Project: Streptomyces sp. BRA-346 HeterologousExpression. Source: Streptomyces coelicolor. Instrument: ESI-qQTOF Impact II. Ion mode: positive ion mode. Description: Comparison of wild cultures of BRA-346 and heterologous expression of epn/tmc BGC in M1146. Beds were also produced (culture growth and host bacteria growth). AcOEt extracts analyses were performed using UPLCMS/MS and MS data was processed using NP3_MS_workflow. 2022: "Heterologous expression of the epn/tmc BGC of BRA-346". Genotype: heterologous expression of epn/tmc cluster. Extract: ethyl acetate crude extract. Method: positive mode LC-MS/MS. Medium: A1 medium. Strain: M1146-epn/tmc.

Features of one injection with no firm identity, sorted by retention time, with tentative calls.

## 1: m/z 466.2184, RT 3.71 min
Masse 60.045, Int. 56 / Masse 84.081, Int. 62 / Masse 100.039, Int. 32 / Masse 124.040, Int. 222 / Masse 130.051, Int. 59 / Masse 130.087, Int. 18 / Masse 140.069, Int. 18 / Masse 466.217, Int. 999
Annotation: Low-mass fragments fit 130.087 C6H12NO2+, 84.081 C5H10N+, 60.045 C2H6NO+. Possible markers: 84.081 (lysine or pipecolate immonium). Tentative formulas, best first: C20H37NO9P+, score 0.34; C22H32N3O8+, score 0.10; C25H33NNaO6+, score 0.09. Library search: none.

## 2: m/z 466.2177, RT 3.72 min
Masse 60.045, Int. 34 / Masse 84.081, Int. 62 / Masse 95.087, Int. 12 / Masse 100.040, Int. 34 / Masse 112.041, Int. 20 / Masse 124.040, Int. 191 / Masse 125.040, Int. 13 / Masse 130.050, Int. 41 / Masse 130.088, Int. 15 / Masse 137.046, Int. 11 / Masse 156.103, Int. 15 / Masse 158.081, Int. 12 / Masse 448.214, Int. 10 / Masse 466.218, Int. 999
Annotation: Low-mass fragments fit 130.088 C6H12NO2+, 112.041 C5H6NO2+, 100.040 C4H6NO2+, 84.081 C5H10N+, 60.045 C2H6NO+. Possible markers: 84.081 (lysine or pipecolate immonium). Tentative formulas, best first: C22H32N3O8+, score 0.13. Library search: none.

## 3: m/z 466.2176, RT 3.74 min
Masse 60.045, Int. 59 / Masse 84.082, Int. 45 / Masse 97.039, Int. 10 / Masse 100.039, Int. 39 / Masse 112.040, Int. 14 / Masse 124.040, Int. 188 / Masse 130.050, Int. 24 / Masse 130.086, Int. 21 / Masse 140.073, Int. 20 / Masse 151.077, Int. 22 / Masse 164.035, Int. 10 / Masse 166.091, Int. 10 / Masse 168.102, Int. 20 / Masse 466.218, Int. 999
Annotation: Low-mass fragments fit 130.050 C5H8NO3+, 112.040 C5H6NO2+, 100.039 C4H6NO2+, 84.082 C5H10N+, 60.045 C2H6NO+. Possible markers: 84.082 (lysine or pipecolate immonium). Formula: undetermined. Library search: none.

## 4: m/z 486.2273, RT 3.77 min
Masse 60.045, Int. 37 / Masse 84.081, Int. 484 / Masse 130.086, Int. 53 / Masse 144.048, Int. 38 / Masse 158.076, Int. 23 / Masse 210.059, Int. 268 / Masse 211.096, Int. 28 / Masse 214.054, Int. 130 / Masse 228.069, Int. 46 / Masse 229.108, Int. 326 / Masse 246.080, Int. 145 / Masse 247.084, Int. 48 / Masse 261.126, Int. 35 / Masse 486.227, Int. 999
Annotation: Low-mass fragments fit 84.081 C5H10N+, 60.045 C2H6NO+. Possible markers: 84.081 (lysine or pipecolate immonium). Formula: undetermined. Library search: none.

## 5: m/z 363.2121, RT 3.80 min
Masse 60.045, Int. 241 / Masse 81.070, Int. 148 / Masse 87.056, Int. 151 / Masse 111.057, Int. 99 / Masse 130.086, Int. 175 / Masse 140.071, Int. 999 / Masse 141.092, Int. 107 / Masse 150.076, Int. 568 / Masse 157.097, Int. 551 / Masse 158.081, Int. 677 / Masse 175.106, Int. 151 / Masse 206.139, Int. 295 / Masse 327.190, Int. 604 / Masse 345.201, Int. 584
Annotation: Losses from the precursor: H2O to 345.201, 2 H2O to 327.190. Tentative formulas, best first: C16H31N2O7+, score 0.76. Top candidate: [M+H]+ of C16H30N2O7. If C16H31N2O7+: main product ions: 345.201 C16H29N2O6+, 327.190 C16H27N2O5+, 206.139 C9H20NO4+, 175.106 C7H15N2O3+, 158.081 C7H12NO3+, 157.097 C7H13N2O2+, 150.076 C5H12NO4+, 141.092 C8H13O2+, 140.071 C7H10NO2+, 130.086 C6H12NO2+, 87.056 C3H7N2O+, 81.070 C6H9+, 60.045 C2H6NO+. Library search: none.

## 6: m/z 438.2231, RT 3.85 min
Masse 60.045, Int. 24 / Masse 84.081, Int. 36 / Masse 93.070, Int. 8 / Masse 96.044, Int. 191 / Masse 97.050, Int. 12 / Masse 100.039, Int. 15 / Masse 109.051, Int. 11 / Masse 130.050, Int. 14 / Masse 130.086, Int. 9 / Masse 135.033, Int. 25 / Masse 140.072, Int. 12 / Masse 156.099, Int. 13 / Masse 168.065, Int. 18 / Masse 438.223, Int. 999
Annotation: Low-mass fragments fit 140.072 C7H10NO2+, 100.039 C4H6NO2+, 84.081 C5H10N+, 60.045 C2H6NO+. Possible markers: 84.081 (lysine or pipecolate immonium). Formula: undetermined. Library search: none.

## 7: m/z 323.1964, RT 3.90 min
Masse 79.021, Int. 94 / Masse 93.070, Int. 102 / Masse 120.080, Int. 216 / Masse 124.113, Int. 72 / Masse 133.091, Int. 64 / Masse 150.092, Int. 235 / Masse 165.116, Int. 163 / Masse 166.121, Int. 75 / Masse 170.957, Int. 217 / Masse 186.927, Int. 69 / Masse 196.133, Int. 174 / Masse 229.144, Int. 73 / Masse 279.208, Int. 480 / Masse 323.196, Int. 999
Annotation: Losses from the precursor: CO2 to 279.208. Low-mass fragments fit 124.113 C8H14N+, 93.070 C7H9+. Formula: undetermined. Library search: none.

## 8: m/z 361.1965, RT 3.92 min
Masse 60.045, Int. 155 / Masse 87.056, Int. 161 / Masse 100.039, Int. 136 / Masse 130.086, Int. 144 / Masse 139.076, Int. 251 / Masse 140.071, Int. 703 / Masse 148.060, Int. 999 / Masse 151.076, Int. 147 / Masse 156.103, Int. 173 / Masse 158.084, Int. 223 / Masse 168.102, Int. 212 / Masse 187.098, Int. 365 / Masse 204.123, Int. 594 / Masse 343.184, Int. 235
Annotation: Losses from the precursor: H2O to 343.184. Tentative formulas, best first: C16H29N2O7+, score 0.56. Top candidate: [M+H]+ of C16H28N2O7. If C16H29N2O7+: peaks explained: 343.184 C16H27N2O6+, 204.123 C9H18NO4+, 187.098 C9H15O4+, 168.102 C9H14NO2+, 151.076 C9H11O2+, 148.060 C5H10NO4+, 140.071 C7H10NO2+, 139.076 C8H11O2+, 130.086 C6H12NO2+, 100.039 C4H6NO2+, 87.056 C3H7N2O+, 60.045 C2H6NO+. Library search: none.

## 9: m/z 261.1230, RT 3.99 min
Masse 86.060, Int. 628 <C4H8NO+> / Masse 91.055, Int. 79 <C7H7+ benzyl/tropylium> / Masse 103.054, Int. 106 <C8H7+> / Masse 114.055, Int. 56 <C5H8NO2+> / Masse 120.081, Int. 999 <C8H10N+ phenylalanine immonium> / Masse 121.084, Int. 77 / Masse 170.069, Int. 264 / Masse 170.099, Int. 42 / Masse 233.128, Int. 84 <C13H17N2O2+ (CO lost)> / Masse 261.124, Int. 589 <C14H17N2O3+ precursor>
Annotation: Likely cyclo(Phe-4-Hyp), O=C1C(Cc2ccccc2)N=C(O)C2CC(O)CN12 (C14H16N2O3, [M+H]+). Class: Carboxylic acids and derivatives.
Structure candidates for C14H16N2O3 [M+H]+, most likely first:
  cyclo(Phe-4-Hyp), O=C1C(Cc2ccccc2)N=C(O)C2CC(O)CN12 0.72
  cyclo(-L-Phe-D-6-Hyp), O=C1C(Cc2ccccc2)N=C(O)C2(O)CCCN12 0.10
  something else 0.18

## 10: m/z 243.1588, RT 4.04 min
Masse 67.054, Int. 112 <C5H7+> / Masse 78.966, Int. 60 / Masse 79.022, Int. 63 / Masse 79.054, Int. 106 <C6H7+> / Masse 81.071, Int. 103 <C6H9+> / Masse 91.055, Int. 78 <C7H7+> / Masse 93.070, Int. 48 <C7H9+> / Masse 107.085, Int. 51 <C8H11+> / Masse 109.101, Int. 999 <C8H13+> / Masse 110.104, Int. 97 / Masse 118.032, Int. 175 / Masse 127.040, Int. 93 <C6H7O3+> / Masse 157.087, Int. 86 <C8H13O3+ (C5H10O lost)> / Masse 207.138, Int. 124 <C13H19O2+ (2 H2O lost)>
Annotation: Ion C13H23O4+, likely [M+H]+ of C13H22O4; structure open.

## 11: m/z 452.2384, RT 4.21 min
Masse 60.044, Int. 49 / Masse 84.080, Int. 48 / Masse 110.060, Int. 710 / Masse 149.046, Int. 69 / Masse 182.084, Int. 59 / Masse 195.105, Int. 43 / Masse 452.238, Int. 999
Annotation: Low-mass fragments fit 84.080 C5H10N+, 60.044 C2H6NO+. Tentative formulas, best first: C22H34N3O7+, score 0.13. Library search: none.

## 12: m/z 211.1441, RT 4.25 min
Masse 70.065, Int. 143 <C4H8N+> / Masse 77.038, Int. 97 <C6H5+> / Masse 92.050, Int. 134 <C6H6N+> / Masse 94.065, Int. 556 <C6H8N+> / Masse 95.049, Int. 225 <C6H7O+> / Masse 105.045, Int. 371 <C6H5N2+> / Masse 114.092, Int. 58 <C6H12NO+ (C5H7NO lost)> / Masse 119.060, Int. 999 / Masse 183.149, Int. 41 <C10H19N2O+ (CO lost)> / Masse 195.092, Int. 340 / Masse 211.144, Int. 450 <C11H19N2O2+ precursor>
Annotation: Composition C11H19N2O2+; not identified further. Class: Carboxylic acids and derivatives.

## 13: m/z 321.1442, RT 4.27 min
Masse 85.028, Int. 999 <C4H5O2+> / Masse 86.031, Int. 54 / Masse 97.029, Int. 70 <C5H5O2+> / Masse 127.039, Int. 184 <C6H7O3+> / Masse 147.092, Int. 960 <C9H11N2+> / Masse 148.097, Int. 89 / Masse 175.060, Int. 135 <C7H11O5+>
Annotation: Ion C16H21N2O5+, likely [M+H]+ of C16H20N2O5; structure open.
Structure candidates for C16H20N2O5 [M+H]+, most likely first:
  CC(=O)OC1C(O)C(CO)OC1n1cnc2cc(C)c(C)cc21 (in silico) 0.13
  something else 0.87

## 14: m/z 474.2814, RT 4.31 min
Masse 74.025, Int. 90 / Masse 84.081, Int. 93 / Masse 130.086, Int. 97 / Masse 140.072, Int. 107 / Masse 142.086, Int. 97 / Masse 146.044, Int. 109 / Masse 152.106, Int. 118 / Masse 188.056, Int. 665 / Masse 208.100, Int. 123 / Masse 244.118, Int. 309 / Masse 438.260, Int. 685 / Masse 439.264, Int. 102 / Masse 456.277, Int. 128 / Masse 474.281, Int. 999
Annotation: Losses from the precursor: 2 H2O to 438.260. Low-mass fragments fit 140.072 C7H10NO2+, 84.081 C5H10N+, 74.025 C2H4NO2+. Formula: undetermined. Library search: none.

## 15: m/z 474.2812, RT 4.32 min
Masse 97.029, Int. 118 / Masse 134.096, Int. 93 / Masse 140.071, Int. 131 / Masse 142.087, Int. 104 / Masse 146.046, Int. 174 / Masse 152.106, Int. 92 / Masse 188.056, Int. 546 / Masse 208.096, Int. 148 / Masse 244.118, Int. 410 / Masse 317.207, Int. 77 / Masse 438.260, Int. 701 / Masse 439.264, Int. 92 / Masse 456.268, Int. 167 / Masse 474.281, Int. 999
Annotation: Losses from the precursor: H2O to 456.268, 2 H2O to 438.260. Formula: undetermined. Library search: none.

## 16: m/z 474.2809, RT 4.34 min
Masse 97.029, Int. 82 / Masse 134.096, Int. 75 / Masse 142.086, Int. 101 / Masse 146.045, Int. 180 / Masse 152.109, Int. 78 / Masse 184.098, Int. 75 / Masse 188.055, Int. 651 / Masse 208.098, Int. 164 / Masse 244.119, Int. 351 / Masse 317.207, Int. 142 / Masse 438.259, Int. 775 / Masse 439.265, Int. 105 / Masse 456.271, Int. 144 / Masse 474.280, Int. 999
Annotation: Losses from the precursor: H2O to 456.271, 2 H2O to 438.259. Formula: undetermined. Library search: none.

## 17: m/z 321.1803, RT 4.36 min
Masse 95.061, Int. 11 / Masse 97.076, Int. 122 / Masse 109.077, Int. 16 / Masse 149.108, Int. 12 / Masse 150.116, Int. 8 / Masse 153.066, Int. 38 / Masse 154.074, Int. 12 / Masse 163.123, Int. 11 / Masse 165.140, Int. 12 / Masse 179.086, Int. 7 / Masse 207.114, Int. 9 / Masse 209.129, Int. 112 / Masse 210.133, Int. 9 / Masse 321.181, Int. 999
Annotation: Tentative formulas, best first: C17H25N2O4+, score 0.65. If C17H25N2O4+: main product ions: 209.129 C11H17N2O2+, 207.114 C11H15N2O2+, 179.086 C14H11+, 165.140 C10H17N2+, 163.123 C10H15N2+, 153.066 C7H9N2O2+, 149.108 C9H13N2+, 109.077 C6H9N2+, 97.076 C5H9N2+, 95.061 C5H7N2+. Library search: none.

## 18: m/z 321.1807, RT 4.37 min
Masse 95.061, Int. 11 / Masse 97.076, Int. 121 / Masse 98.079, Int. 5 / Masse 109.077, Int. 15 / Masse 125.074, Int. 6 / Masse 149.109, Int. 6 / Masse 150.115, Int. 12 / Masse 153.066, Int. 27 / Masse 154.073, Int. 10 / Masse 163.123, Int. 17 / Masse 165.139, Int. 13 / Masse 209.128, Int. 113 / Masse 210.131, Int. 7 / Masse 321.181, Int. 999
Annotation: Tentative formulas, best first: C17H25N2O4+, score 0.63. If C17H25N2O4+: assigned ions: 209.128 C11H17N2O2+, 165.139 C10H17N2+, 163.123 C10H15N2+, 153.066 C7H9N2O2+, 109.077 C6H9N2+, 97.076 C5H9N2+, 95.061 C5H7N2+. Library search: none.

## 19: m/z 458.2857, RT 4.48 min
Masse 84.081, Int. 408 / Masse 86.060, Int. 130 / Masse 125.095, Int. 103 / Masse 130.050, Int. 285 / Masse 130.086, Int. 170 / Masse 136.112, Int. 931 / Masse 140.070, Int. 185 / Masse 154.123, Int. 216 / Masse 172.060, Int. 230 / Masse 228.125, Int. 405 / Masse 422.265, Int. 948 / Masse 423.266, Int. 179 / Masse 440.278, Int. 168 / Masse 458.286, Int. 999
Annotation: Losses from the precursor: H2O to 440.278, 2 H2O to 422.265. Tentative formulas, best first: C27H40NO5+, score 0.58; C22H40N3O7+, score 0.38. If C27H40NO5+: main product ions: 440.278 C27H38NO4+, 422.265 C27H36NO3+, 228.125 C11H18NO4+, 172.060 C7H10NO4+, 154.123 C9H16NO+, 140.070 C7H10NO2+, 136.112 C9H14N+, 130.086 C6H12NO2+, 130.050 C5H8NO3+, 125.095 C8H13O+, 86.060 C4H8NO+, 84.081 C5H10N+. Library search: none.

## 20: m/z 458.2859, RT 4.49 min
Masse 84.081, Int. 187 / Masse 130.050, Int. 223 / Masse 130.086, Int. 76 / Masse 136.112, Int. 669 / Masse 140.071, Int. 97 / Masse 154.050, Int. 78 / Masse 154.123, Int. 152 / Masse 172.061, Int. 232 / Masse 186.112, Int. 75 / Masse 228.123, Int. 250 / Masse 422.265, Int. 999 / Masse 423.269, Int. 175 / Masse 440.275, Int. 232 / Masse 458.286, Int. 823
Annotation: Losses from the precursor: H2O to 440.275, 2 H2O to 422.265. Tentative formulas, best first: C27H40NO5+, score 0.57; C22H40N3O7+, score 0.37. If C27H40NO5+: assigned ions: 440.275 C27H38NO4+, 422.265 C27H36NO3+, 228.123 C11H18NO4+, 186.112 C9H16NO3+, 172.061 C7H10NO4+, 154.123 C9H16NO+, 154.050 C7H8NO3+, 140.071 C7H10NO2+, 136.112 C9H14N+, 130.086 C6H12NO2+, 130.050 C5H8NO3+, 84.081 C5H10N+. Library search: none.

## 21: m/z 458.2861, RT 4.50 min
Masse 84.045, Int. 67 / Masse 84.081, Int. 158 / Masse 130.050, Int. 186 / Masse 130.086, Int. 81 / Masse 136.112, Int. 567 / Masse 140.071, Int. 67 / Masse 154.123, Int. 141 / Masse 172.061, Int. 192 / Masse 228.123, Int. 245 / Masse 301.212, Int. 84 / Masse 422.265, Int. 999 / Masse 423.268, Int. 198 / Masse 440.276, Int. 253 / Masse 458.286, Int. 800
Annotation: Losses from the precursor: H2O to 440.276, 2 H2O to 422.265. Tentative formulas, best first: C22H40N3O7+, score 0.66; C25H41NNaO5+, score 0.10. Top candidate: [M+H]+ of C22H39N3O7. If C22H40N3O7+: main product ions: 440.276 C22H38N3O6+, 422.265 C22H36N3O5+, 301.212 C15H29N2O4+, 228.123 C11H18NO4+, 172.061 C7H10NO4+, 154.123 C9H16NO+, 140.071 C7H10NO2+, 136.112 C9H14N+, 130.086 C6H12NO2+, 130.050 C5H8NO3+, 84.081 C5H10N+, 84.045 C4H6NO+. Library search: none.

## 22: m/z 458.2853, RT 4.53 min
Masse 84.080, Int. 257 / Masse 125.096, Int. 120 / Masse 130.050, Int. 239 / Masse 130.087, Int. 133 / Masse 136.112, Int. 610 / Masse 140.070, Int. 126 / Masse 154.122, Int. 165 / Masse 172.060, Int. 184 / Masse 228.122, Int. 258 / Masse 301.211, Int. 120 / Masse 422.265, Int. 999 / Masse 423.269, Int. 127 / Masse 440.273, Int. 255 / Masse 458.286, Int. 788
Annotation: Losses from the precursor: H2O to 440.273, 2 H2O to 422.265. Tentative formulas, best first: C22H40N3O7+, score 0.59. Top candidate: [M+H]+ of C22H39N3O7. If C22H40N3O7+: main product ions: 440.273 C22H38N3O6+, 422.265 C22H36N3O5+, 301.211 C15H29N2O4+, 228.122 C11H18NO4+, 172.060 C7H10NO4+, 154.122 C9H16NO+, 140.070 C7H10NO2+, 136.112 C9H14N+, 130.087 C6H12NO2+, 130.050 C5H8NO3+, 125.096 C8H13O+, 84.080 C5H10N+. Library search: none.

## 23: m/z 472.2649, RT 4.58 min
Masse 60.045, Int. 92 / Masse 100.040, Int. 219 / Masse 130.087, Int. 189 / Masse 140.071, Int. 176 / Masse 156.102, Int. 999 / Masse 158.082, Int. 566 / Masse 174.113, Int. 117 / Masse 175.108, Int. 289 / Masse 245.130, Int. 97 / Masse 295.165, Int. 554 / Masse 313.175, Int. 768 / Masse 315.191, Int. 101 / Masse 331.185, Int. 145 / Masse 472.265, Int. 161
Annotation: Low-mass fragments fit 100.040 C4H6NO2+, 60.045 C2H6NO+. Tentative formulas, best first: C22H38N3O8+, score 0.33. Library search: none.

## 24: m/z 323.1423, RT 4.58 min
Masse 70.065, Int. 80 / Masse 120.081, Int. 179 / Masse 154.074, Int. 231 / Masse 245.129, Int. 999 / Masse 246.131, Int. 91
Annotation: Low-mass fragments fit 120.081 C8H10N+, 70.065 C4H8N+. Possible markers: 120.081 (phenylalanine immonium). Tentative formulas, best first: C16H23N2O3S+, score 0.35. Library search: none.

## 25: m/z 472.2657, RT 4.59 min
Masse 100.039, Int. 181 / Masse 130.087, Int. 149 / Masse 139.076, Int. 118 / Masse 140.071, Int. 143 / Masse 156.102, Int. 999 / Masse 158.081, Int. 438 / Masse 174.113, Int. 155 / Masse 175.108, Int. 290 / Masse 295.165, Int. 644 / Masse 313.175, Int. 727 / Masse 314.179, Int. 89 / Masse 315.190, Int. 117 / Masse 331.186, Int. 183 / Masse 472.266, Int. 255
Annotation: Low-mass fragments fit 100.039 C4H6NO2+. Tentative formulas, best first: C22H38N3O8+, score 0.31. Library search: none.

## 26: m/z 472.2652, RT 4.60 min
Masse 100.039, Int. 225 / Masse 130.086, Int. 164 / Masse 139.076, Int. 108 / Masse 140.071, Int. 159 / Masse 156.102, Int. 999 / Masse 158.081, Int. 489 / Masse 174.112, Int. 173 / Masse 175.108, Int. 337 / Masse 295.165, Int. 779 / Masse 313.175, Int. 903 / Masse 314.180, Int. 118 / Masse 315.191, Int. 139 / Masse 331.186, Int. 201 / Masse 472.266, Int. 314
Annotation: Low-mass fragments fit 100.039 C4H6NO2+. Tentative formulas, best first: C22H38N3O8+, score 0.29. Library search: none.

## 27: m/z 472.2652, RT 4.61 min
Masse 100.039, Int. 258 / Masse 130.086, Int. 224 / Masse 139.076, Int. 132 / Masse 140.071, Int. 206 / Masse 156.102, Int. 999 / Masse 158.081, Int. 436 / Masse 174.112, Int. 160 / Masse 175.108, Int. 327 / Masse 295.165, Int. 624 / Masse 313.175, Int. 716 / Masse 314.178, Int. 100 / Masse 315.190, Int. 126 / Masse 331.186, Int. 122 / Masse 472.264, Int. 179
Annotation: Low-mass fragments fit 100.039 C4H6NO2+. Tentative formulas, best first: C22H38N3O8+, score 0.26. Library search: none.

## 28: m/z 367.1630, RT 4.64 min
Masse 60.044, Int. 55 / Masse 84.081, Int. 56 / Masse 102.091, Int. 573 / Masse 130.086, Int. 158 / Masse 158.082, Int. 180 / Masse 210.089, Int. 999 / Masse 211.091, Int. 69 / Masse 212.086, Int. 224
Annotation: Low-mass fragments fit 84.081 C5H10N+, 60.044 C2H6NO+. Formula: undetermined. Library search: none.

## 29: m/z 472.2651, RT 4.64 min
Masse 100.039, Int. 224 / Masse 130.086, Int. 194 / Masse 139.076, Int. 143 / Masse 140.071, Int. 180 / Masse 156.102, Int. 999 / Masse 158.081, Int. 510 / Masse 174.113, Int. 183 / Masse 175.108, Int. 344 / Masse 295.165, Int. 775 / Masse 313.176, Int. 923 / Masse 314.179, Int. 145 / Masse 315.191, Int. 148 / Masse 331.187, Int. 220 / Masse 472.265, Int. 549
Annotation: Low-mass fragments fit 100.039 C4H6NO2+. Tentative formulas, best first: C22H38N3O8+, score 0.31. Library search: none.
